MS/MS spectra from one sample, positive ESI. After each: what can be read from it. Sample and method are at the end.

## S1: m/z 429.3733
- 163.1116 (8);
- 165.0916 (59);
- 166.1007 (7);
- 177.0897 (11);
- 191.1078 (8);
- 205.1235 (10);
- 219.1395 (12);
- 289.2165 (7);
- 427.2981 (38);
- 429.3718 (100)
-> Composition C29H49O2+; not identified further. This scan alone may not settle the call. Observed at 544 s.

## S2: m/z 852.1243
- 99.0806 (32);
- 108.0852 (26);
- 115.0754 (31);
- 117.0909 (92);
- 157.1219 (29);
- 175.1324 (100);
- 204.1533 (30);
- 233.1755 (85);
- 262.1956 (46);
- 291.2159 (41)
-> Small ions: 157.1219 C9H17O2+, 117.0909 C6H13O2+, 115.0754 C6H11O2+, 99.0806 C6H11O+. Observed at 548 s.

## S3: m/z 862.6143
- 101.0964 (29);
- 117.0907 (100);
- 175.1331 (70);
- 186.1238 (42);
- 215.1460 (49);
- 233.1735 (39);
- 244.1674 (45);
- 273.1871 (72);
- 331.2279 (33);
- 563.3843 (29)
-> Small ions: 117.0907 C6H13O2+, 101.0964 C6H13O+. Observed at 546 s.

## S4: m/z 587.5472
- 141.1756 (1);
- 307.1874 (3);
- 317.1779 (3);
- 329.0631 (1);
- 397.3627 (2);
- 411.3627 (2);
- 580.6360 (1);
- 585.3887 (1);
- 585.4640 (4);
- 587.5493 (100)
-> Composition C36H72N2NaO2+; not identified further. Another ion of the same compound would help confirm this. Observed at 538 s.

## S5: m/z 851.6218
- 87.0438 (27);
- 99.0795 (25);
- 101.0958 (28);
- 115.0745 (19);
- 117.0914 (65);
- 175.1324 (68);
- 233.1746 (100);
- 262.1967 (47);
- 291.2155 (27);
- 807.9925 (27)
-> Small ions: 117.0914 C6H13O2+, 101.0958 C6H13O+, 87.0438 C4H7O2+. Observed at 546 s.

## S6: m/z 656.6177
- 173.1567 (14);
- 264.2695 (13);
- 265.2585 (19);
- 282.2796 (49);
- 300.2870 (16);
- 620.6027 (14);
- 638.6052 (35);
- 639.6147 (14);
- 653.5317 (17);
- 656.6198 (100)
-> Likely the lipid Cer 40:0;O4 (C40H81NO5, [M+H]+). Observed at 543 s.

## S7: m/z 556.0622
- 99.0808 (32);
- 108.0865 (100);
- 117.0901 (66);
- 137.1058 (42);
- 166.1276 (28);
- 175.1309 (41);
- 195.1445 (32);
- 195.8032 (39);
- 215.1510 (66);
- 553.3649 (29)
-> Small ions: 99.0808 C6H11O+. Observed at 539 s.

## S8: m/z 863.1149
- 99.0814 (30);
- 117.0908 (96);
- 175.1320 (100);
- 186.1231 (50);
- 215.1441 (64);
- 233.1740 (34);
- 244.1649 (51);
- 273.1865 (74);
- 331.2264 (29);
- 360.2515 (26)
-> Small ions: 117.0908 C6H13O2+. Observed at 544 s.

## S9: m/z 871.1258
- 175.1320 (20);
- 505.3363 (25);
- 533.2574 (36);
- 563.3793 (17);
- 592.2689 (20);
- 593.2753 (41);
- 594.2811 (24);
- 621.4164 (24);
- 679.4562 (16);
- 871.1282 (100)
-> No confident match or formula. Observed at 546 s.

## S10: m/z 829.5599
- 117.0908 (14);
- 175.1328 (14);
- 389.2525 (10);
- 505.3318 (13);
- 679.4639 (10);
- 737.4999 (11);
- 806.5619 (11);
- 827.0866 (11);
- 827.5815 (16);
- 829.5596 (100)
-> Small ions: 117.0908 C6H13O2+. Observed at 542 s.

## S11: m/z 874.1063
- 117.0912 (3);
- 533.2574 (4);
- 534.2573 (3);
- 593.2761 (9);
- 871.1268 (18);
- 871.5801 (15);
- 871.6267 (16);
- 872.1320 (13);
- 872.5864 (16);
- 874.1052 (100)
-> Small ions: 117.0912 C6H13O2+. Observed at 545 s.

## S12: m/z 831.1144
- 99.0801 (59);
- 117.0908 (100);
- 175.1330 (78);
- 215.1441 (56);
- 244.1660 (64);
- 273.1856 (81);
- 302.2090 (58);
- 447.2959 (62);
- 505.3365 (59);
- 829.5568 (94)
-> Small ions: 117.0908 C6H13O2+, 99.0801 C6H11O+. Observed at 538 s.

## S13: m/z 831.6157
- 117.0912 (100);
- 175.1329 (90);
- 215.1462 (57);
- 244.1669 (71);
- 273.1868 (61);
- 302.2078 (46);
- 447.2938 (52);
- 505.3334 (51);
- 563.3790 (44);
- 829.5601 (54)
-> Small ions: 117.0912 C6H13O2+. Observed at 538 s.

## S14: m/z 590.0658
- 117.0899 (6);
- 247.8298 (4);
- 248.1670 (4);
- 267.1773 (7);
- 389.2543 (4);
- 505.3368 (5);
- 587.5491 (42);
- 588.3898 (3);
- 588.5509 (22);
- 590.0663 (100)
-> Reads as inorganic or metal-containing ion. Observed at 547 s.

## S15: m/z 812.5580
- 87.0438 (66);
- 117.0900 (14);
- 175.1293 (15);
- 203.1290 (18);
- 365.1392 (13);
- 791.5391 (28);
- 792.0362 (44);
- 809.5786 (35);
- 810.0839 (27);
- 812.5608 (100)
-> Small ions: 87.0438 C4H7O2+. Observed at 541 s.

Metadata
Source: Homo sapiens
Mass spectrometer: maXis
Preparation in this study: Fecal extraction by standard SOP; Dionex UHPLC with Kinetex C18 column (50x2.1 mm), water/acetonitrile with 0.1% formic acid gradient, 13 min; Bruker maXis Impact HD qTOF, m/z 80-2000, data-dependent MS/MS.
Material: feces
Data set: Danone fermentation study
MassIVE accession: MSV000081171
